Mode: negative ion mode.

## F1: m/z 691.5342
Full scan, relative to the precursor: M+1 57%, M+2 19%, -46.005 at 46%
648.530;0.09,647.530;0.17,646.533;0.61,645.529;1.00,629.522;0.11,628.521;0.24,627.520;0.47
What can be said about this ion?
Likely inorganic or metal-containing ion. Confidence 0.80. Eluted at 854 s. CE 15.

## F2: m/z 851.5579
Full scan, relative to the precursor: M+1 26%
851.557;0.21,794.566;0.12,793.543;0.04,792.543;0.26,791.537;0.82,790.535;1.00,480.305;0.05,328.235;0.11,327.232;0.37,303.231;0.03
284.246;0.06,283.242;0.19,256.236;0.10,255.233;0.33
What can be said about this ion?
Likely the lipid PC 38:6 (C46H80NO8P, [M+HCOO]-). The selected precursor is its M+1 isotope peak. Confidence 0.89. Eluted at 854 s. CE 15.

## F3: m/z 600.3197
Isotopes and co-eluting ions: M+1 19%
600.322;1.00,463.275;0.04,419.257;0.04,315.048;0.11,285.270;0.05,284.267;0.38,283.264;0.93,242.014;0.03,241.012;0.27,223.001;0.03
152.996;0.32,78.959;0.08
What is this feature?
Likely the lipid LPI 18:0 (C27H53O12P, [M-H]-). The selected precursor is its M+1 isotope peak. Confidence 0.79. Eluted at 858 s. CE 15.

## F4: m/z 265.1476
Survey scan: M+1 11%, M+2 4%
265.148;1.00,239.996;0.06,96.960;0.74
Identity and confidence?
Likely formula C12H26O4S ([M-H]-, ion C12H25O4S-). Class: Organic sulfuric acids and derivatives. This scan alone may not settle the call. Confidence 0.85. Eluted at 859 s. CE 15.
Ranked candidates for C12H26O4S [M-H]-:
0.42 Dodecyl sulfate, CCCCCCCCCCCCOS(=O)(=O)O
0.58 something else
Assigned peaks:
96.960 HO4S-
265.148 precursor

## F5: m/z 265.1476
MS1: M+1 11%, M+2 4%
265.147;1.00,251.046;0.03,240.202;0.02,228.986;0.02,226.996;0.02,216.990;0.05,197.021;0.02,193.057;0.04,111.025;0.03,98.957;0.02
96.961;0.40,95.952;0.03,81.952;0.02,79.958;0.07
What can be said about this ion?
Likely formula C12H26O4S ([M-H]-, ion C12H25O4S-). Class: Organic sulfuric acids and derivatives. This scan alone may not settle the call. Confidence 0.85. Eluted at 860 s. CE 15.
Ranked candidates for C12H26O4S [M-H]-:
0.42 Dodecyl sulfate, CCCCCCCCCCCCOS(=O)(=O)O
0.58 something else
Assigned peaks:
96.961 HO4S-
265.147 precursor

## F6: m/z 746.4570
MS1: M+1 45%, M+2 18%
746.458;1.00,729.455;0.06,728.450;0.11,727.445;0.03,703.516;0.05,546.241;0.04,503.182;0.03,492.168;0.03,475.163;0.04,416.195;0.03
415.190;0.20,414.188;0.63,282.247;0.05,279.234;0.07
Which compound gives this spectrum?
Losses from the precursor: H2O to 728.450. Formula: undetermined. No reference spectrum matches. Eluted at 860 s. CE 15.

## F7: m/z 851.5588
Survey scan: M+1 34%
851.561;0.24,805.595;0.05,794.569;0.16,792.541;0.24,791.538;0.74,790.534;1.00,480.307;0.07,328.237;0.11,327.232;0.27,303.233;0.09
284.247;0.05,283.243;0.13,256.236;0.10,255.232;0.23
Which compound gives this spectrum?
The ion is C47H81NO10P-. The selected precursor is its M+1 isotope peak. Eluted at 861 s. CE 15.

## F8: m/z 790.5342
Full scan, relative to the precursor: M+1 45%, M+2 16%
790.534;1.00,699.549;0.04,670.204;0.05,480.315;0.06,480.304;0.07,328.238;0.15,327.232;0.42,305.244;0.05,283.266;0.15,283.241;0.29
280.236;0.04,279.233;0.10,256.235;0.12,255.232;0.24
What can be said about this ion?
Tentative composition C45H77NO8P-. The call may need more than this one scan. Eluted at 861 s. CE 15.

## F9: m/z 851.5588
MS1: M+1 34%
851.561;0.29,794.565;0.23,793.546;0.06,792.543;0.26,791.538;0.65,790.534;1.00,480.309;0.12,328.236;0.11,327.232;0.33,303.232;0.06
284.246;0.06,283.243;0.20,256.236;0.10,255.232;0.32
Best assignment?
Likely the lipid PC 38:6 (C46H80NO8P, [M+HCOO]-). The selected precursor is its M+1 isotope peak. Confidence 0.89. Eluted at 862 s. CE 15.

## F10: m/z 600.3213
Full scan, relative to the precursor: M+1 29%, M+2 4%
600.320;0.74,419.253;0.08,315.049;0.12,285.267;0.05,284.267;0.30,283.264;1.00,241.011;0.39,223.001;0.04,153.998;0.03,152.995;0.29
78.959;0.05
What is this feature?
Likely the lipid LPI 18:0 (C27H53O12P, [M-H]-). The selected precursor is its M+1 isotope peak. Confidence 0.79. Eluted at 863 s. CE 15.

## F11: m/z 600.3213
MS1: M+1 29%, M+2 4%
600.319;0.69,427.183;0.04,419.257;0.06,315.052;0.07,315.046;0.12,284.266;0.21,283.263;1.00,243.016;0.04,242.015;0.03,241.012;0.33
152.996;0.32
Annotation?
Likely the lipid LPI 18:0 (C27H53O12P, [M-H]-). The selected precursor is its M+1 isotope peak. Confidence 0.79. Eluted at 864 s. CE 15.

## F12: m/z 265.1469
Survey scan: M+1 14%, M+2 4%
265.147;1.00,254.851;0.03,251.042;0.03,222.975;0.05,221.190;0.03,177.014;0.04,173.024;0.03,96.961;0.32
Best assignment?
Tentatively Dodecyl sulfate, CCCCCCCCCCCCOS(=O)(=O)O or a related isomer (C12H26O4S, [M-H]-). Class: Organic sulfuric acids and derivatives. Confidence 0.52. Eluted at 865 s. CE 15.
Ranked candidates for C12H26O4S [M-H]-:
0.52 Dodecyl sulfate, CCCCCCCCCCCCOS(=O)(=O)O
0.48 something else
Assigned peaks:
96.961 HO4S-
265.147 precursor

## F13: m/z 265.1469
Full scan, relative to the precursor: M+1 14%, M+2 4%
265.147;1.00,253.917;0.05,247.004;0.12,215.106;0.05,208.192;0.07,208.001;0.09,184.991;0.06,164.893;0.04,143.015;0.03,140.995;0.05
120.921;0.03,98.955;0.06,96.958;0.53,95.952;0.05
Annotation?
The ion is C12H25O4S-. This scan alone may not settle the call. Eluted at 866 s. CE 15.

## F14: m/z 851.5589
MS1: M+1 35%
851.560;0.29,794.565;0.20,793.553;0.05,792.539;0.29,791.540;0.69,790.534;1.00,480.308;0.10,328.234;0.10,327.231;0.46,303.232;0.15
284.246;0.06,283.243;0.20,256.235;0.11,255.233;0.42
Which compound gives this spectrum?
The ion is C47H81NO10P-. The selected precursor is its M+1 isotope peak. Eluted at 867 s. CE 15.

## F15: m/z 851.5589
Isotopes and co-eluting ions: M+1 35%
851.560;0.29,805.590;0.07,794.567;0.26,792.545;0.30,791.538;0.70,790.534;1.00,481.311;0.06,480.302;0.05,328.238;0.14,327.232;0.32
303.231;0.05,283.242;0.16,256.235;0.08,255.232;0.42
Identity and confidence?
The ion is C47H81NO10P-. The selected precursor is its M+1 isotope peak. Eluted at 867 s. CE 15.

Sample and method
Acquired on: Waters SYNAPT G2-S
